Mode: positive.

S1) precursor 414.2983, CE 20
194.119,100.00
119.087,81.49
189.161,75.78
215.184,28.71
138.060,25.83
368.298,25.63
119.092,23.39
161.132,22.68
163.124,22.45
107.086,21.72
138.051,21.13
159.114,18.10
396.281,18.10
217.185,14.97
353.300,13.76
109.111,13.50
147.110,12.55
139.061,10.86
Ion formula C26H40NO3+; adduct and structure open. This scan alone may not settle the call. Much of the strong signal is not assigned to this ion. RT = 2.6 min

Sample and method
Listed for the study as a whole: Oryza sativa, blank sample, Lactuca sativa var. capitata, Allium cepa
Instrument: Waters Xevo G2 Q-Tof
Sample metadata: organism: Zingiber officinale; tissue: rhizome
Data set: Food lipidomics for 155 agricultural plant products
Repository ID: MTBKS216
